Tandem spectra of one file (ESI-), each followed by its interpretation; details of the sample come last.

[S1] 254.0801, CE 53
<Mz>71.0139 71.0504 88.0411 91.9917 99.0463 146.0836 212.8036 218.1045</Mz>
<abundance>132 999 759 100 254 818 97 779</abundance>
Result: Likely pantothenic acid, CC(C)(CO)C(O)C(=O)NCCC(=O)O (C9H17NO5, [M+Cl]-). Likely class: Organooxygen compounds. (p = 0.86). Observed at 101 s.
Assigned peaks: 71.0139 C3H3O2-; 71.0504 C4H7O- (piece *C(C)(C)CO); 88.0411 C3H6NO2-; 91.9917 C2H3ClNO-; 218.1045 C9H16NO5- (loss of HCl)
Chance of each structure for C9H17NO5 [M+Cl]-: pantothenic acid, CC(C)(CO)C(O)C(=O)NCCC(=O)O, p=86%; something else, p=14%

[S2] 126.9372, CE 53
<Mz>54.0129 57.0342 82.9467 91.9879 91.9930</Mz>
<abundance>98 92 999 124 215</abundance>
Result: Losses from the precursor: CO2 to 82.9467. Observed at 101 s.

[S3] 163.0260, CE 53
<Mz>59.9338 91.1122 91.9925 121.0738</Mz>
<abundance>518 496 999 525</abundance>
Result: Ion formula probably C6H3N4O2-. Much of the strong signal is not assigned to this ion. Observed at 104 s.

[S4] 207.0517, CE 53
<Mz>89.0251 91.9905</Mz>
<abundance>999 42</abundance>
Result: Likely formula C7H12O7 ([M-H]-, ion C7H11O7-). (p = 0.81). Observed at 104 s.
Assigned peaks: 89.0251 C3H5O3-

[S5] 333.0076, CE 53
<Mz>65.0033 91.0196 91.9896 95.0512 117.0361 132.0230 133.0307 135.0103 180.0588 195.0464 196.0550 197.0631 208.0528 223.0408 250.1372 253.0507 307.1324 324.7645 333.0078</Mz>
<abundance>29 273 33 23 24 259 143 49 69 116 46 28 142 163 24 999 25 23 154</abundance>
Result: Formula candidates: C15H9O7S-, score 0.36. Losses from the precursor: SO3 to 253.0507. Observed at 104 s.

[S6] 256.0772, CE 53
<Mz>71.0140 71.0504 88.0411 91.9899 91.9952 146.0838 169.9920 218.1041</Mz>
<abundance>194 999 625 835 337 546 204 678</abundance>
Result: Likely pantothenic acid, CC(C)(CO)C(O)C(=O)NCCC(=O)O (C9H17NO5, [M+Cl]-). The selected precursor is its M+2 isotope peak. (p = 0.75). Observed at 104 s.

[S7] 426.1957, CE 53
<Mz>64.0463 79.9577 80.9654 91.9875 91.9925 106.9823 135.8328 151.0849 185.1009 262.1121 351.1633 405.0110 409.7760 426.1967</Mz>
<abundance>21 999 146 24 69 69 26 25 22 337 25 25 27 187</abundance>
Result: Formula candidates: C21H32NO6S-, score 0.88. The first would be C21H33NO6S as [M-H]-. Assuming C21H32NO6S-: peaks explained: 262.1121 C11H20NO4S-, 80.9654 HO3S-. Observed at 104 s.

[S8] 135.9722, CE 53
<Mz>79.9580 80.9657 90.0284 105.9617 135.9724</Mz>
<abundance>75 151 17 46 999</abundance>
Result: Likely inorganic or metal-containing ion. A better scan would help confirm this. (p = 0.78). Observed at 107 s.

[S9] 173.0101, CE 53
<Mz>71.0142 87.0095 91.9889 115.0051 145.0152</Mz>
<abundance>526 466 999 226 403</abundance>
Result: Likely formula C6H6O6 ([M-H]-, ion C6H5O6-). (p = 0.72). Observed at 107 s.
Assigned peaks: 71.0142 C3H3O2-; 87.0095 C3H3O3- (loss of C3H2O3); 145.0152 C5H5O5- (loss of CO)
Chance of each structure for C6H6O6 [M-H]-: Dehydroascorbic acid, O=C1OC(C(O)CO)C(=O)C1=O, p=10%; something else, p=90%

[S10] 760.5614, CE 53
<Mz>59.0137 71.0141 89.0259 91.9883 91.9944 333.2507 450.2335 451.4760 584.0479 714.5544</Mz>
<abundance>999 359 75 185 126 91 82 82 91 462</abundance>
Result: By mass alone: 71.0141 C3H3O2-, 59.0137 C2H3O2-. Observed at 107 s.

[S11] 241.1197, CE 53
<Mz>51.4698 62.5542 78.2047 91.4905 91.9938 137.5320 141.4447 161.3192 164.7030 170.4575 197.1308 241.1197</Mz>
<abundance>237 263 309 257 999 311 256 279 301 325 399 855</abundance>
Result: Ion formula C11H17N2O4-; adduct and structure open. A better scan would help confirm this. Much of the strong signal is not assigned to this ion. Observed at 107 s.

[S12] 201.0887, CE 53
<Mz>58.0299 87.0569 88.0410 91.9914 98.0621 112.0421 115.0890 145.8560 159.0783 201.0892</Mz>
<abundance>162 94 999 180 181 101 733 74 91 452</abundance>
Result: [M-H]- of C8H14N2O4; probably 2-[[(2S)-2-acetamidopropanoyl]amino]propanoic acid, CC(=O)NC(C)C(=O)NC(C)C(=O)O or a near isomer. Likely class: Carboxylic acids and derivatives. (p = 0.72). Observed at 110 s.
Assigned peaks: 58.0299 C2H4NO-; 87.0569 C3H7N2O-; 88.0410 C3H6NO2-; 98.0621 C5H8NO-; 159.0783 C6H11N2O3- (loss of C2H2O); 201.0892 precursor
Chance of each structure for C8H14N2O4 [M-H]-: 2-[[(2S)-2-acetamidopropanoyl]amino]propanoic acid, CC(=O)NC(C)C(=O)NC(C)C(=O)O, p=72%; something else, p=28%

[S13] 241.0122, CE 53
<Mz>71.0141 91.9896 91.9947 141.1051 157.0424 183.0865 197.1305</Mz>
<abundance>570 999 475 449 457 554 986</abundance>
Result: Ion formula probably C7H10ClO7-. This ion alone may not settle the call. Much of the strong signal is not assigned to this ion. Observed at 110 s.

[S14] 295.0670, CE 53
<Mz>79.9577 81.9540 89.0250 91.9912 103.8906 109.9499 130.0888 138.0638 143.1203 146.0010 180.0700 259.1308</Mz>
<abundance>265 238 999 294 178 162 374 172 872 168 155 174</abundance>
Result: Ion formula probably C10H15O10-. Much of the strong signal is not assigned to this ion. Observed at 110 s.

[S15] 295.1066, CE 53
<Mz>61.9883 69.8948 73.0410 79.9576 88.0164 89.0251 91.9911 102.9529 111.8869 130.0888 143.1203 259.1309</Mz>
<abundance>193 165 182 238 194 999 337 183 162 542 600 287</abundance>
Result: Ion formula probably C11H20ClN2O5-. Likely class: Carboxylic acids and derivatives. (p = 0.81) The spectrum may be mixed. Observed at 111 s.
Assigned peaks: 73.0410 C2H5N2O-; 89.0251 C3H5O3-; 91.9911 C2H3ClNO-; 259.1309 C11H19N2O5- (loss of HCl)

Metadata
Species: Mus musculus
Instrument: Thermo Q Exactive Orbitrap
Preparation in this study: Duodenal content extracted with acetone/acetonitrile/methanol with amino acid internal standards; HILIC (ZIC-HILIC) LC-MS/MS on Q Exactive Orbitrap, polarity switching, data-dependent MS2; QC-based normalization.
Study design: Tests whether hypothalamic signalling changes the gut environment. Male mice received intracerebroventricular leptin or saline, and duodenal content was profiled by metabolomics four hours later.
Time: 4 h after injection
Treatment: intracerebroventricular leptin
Material: duodenum intestinal content
Dose: 3 µg per mouse
Dataset: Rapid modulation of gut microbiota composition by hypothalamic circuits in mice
